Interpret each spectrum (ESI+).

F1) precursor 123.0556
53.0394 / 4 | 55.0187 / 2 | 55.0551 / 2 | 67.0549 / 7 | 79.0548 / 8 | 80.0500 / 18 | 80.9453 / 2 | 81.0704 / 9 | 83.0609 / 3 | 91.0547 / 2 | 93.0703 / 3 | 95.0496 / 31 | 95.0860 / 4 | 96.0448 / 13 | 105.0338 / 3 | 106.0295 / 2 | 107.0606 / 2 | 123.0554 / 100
The ion is C6H7N2O+. Elutes at 439 s.

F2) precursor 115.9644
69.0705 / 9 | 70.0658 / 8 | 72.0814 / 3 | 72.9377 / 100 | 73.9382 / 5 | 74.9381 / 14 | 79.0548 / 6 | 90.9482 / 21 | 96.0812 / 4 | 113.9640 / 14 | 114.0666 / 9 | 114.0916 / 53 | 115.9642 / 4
Unknown. Elutes at 439 s.

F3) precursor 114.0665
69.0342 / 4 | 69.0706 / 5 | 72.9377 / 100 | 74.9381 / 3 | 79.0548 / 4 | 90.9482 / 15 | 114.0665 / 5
Best ion formula, uncertain: C4H8N3O+. Much of the strong signal is not assigned to this ion. Elutes at 440 s.

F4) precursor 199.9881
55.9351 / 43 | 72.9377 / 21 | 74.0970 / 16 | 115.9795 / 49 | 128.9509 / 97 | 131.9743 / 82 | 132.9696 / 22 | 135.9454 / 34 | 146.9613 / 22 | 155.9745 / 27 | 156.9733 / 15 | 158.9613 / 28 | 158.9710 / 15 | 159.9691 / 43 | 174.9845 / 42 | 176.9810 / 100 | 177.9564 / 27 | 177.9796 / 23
Likely inorganic or metal-containing ion. Confidence 0.80. Elutes at 440 s.

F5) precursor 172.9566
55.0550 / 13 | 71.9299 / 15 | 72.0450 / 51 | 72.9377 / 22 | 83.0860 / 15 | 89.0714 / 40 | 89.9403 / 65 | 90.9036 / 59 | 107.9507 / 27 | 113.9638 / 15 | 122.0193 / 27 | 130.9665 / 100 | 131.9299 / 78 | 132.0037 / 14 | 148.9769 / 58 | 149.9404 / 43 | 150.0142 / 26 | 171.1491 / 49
Likely inorganic or metal-containing ion. Confidence 0.80. Elutes at 440 s.

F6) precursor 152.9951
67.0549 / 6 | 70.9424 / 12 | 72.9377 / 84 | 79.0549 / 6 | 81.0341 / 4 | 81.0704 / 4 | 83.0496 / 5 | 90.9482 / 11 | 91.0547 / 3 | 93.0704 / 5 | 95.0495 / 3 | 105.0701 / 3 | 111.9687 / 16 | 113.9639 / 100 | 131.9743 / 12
Likely inorganic or metal-containing ion. Confidence 0.80. Elutes at 440 s.

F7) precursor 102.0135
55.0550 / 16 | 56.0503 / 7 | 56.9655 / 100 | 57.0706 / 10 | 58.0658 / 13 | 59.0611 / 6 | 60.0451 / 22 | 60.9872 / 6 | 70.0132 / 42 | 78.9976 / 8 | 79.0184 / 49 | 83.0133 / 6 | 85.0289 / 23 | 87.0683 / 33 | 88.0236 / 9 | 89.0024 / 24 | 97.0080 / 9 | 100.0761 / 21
Not annotated. Elutes at 440 s.

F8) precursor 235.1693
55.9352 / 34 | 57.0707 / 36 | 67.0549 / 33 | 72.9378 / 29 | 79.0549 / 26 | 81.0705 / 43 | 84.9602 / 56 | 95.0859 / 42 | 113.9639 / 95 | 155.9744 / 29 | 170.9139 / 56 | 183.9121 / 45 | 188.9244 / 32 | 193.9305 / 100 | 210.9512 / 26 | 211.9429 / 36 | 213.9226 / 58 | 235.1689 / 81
Best ion formula, uncertain: C15H23O2+. This scan alone may not settle the call. Much of the strong signal is not assigned to this ion. Elutes at 440 s.

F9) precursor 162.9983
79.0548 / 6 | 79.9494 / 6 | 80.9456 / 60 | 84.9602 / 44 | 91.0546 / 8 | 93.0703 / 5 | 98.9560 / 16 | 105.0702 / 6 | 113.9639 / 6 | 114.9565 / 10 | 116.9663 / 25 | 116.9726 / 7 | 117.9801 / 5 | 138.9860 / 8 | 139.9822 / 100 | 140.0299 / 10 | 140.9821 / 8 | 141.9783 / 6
Likely inorganic or metal-containing ion. Confidence 0.80. Elutes at 441 s.

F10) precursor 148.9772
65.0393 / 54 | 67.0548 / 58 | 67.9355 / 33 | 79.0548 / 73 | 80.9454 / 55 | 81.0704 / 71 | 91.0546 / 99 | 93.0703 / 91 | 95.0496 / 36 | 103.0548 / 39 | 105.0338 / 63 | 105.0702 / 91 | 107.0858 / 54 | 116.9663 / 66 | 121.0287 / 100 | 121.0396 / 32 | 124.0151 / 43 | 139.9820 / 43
Unassigned. Elutes at 441 s.

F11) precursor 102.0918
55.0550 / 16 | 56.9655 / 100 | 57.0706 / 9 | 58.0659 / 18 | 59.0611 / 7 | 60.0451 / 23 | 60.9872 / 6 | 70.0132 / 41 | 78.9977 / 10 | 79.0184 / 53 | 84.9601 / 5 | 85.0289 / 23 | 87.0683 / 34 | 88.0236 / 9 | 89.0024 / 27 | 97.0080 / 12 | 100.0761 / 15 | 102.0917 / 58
Best ion formula, uncertain: C5H12NO+. Much of the strong signal is not assigned to this ion. Elutes at 442 s.

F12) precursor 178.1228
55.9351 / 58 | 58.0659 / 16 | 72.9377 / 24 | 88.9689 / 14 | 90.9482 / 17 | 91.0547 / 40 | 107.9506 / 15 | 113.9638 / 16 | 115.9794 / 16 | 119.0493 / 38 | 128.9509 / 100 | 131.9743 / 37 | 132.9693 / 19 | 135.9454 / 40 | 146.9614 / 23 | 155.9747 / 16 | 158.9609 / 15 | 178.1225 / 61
Best ion formula, uncertain: C11H16NO+. This spectrum alone may not be enough to confirm it. Much of the strong signal is not assigned to this ion. Elutes at 442 s.

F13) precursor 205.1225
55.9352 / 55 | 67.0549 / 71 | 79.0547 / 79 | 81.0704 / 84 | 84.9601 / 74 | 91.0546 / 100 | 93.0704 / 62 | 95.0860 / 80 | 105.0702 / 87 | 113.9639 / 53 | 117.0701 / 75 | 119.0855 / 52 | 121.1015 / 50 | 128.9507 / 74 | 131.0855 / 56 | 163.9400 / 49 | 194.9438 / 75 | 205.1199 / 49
Best ion formula, uncertain: C13H17O2+. This spectrum alone may not be enough to confirm it. Confidence 0.60. Elutes at 442 s.
Peak formulas, by exact mass: 67.0549 = C5H7+; 79.0547 = C6H7+; 81.0704 = C6H9+; 91.0546 = C7H7+; 93.0704 = C7H9+; 95.0860 = C7H11+; 105.0702 = C8H9+; 117.0701 = C9H9+; 119.0855 = C9H11+; 121.1015 = C9H13+; 131.0855 = C10H11+

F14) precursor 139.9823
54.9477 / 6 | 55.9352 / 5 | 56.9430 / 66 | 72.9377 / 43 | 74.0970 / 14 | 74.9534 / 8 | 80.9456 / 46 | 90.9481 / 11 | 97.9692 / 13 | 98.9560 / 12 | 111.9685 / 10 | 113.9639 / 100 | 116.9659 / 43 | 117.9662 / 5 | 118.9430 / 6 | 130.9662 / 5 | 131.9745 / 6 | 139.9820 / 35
Likely inorganic or metal-containing ion. Confidence 0.80. Elutes at 442 s.

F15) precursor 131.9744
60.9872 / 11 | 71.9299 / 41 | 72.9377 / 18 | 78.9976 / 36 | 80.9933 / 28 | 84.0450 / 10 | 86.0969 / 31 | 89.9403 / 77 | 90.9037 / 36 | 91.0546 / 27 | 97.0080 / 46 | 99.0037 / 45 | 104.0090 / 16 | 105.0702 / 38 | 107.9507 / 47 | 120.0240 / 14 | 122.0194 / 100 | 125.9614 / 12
Likely inorganic or metal-containing ion. This scan alone may not settle the call. Confidence 0.78. Elutes at 442 s.

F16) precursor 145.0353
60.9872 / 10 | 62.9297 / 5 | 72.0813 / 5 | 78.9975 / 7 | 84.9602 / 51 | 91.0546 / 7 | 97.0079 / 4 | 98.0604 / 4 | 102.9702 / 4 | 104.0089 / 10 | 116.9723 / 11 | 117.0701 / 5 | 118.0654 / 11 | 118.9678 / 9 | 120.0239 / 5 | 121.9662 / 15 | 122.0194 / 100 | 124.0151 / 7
Unassigned. Elutes at 442 s.

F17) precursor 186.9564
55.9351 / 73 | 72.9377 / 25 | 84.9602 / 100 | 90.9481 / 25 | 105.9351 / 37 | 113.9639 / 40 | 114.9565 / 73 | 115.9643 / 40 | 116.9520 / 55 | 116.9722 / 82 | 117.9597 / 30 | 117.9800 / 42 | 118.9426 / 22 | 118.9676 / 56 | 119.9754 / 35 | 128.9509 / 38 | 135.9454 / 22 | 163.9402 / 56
Likely inorganic or metal-containing ion. Confidence 0.80. Elutes at 443 s.

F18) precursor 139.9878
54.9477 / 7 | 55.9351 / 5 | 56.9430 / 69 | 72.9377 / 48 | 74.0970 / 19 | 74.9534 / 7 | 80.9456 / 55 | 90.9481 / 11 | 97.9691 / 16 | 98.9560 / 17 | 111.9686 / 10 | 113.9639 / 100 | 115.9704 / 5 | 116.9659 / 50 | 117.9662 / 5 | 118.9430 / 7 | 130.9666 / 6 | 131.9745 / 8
Likely inorganic or metal-containing ion. Confidence 0.80. Elutes at 443 s.

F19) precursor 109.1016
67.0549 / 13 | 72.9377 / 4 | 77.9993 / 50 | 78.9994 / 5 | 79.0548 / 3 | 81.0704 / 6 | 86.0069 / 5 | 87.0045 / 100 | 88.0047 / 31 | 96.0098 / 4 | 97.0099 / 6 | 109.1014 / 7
The ion is C8H13+. Possibly formed in the source. Much of the strong signal is not assigned to this ion. Elutes at 443 s.

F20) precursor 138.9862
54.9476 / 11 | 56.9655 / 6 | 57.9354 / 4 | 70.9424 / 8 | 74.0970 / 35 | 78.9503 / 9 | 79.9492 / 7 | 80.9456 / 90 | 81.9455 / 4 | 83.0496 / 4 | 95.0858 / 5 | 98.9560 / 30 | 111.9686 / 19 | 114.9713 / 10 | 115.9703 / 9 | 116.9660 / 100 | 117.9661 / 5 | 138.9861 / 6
Likely inorganic or metal-containing ion. Confidence 0.80. Elutes at 443 s.

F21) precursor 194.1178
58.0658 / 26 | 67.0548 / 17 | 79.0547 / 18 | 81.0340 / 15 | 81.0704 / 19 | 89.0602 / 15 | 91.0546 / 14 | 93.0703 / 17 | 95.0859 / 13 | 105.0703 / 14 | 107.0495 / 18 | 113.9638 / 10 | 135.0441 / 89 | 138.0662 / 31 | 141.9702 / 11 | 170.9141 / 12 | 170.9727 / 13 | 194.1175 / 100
Best ion formula, uncertain: C11H16NO2+. Confidence 0.80. Elutes at 444 s.
Peak formulas, by exact mass: 58.0658 = C3H8N+; 67.0548 = C5H7+; 79.0547 = C6H7+; 81.0340 = C5H5O+; 81.0704 = C6H9+; 91.0546 = C7H7+; 93.0703 = C7H9+; 95.0859 = C7H11+; 105.0703 = C8H9+; 107.0495 = C7H7O+; 135.0441 = C8H7O2+; 194.1175 = precursor

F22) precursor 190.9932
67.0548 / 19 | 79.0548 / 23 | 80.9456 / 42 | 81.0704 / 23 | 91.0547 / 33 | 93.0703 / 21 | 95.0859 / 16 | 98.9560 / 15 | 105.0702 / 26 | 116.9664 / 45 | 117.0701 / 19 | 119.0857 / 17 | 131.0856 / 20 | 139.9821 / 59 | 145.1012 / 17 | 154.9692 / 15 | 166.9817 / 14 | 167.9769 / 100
Likely inorganic or metal-containing ion. This scan alone may not settle the call. Confidence 0.78. Elutes at 444 s.

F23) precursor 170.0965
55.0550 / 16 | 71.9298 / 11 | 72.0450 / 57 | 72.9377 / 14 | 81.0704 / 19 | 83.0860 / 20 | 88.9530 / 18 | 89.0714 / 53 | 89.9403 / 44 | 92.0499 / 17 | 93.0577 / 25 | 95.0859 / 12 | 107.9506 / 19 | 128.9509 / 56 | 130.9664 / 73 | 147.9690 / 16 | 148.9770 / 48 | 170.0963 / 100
Best ion formula, uncertain: C12H12N+. Much of the strong signal is not assigned to this ion. Elutes at 445 s.

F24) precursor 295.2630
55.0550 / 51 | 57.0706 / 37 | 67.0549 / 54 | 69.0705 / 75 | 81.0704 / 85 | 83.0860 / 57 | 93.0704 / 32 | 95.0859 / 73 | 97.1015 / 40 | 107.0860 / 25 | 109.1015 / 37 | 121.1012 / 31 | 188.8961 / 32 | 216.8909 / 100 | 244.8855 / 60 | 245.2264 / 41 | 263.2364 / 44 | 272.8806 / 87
The ion is C19H35O2+. Confidence 0.99. Elutes at 445 s.
Peak formulas, by exact mass: 55.0550 = C4H7+; 57.0706 = C4H9+; 67.0549 = C5H7+; 69.0705 = C5H9+; 81.0704 = C6H9+; 83.0860 = C6H11+; 93.0704 = C7H9+; 95.0859 = C7H11+; 97.1015 = C7H13+; 107.0860 = C8H11+; 109.1015 = C8H13+; 121.1012 = C9H13+; 245.2264 = C18H29+; 263.2364 = C18H31O+

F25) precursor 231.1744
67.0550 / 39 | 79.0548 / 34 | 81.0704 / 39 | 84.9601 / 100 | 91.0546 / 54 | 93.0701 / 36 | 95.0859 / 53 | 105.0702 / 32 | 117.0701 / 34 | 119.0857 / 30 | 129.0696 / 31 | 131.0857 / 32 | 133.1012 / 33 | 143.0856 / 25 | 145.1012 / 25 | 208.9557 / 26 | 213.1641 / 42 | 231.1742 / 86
Best ion formula, uncertain: C16H23O+. This spectrum alone may not be enough to confirm it. Confidence 0.81. Elutes at 445 s.
Peak formulas, by exact mass: 67.0550 = C5H7+; 79.0548 = C6H7+; 81.0704 = C6H9+; 91.0546 = C7H7+; 93.0701 = C7H9+; 95.0859 = C7H11+; 105.0702 = C8H9+; 117.0701 = C9H9+; 119.0857 = C9H11+; 129.0696 = C10H9+; 131.0857 = C10H11+; 133.1012 = C10H13+; 143.0856 = C11H11+; 145.1012 = C11H13+; 213.1641 = C16H21+; 231.1742 = precursor

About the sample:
Source: Mus musculus
MS platform: Q Exactive
Run details: material: heart slices; method: C8 column, positive mode, Q Exactive
Title: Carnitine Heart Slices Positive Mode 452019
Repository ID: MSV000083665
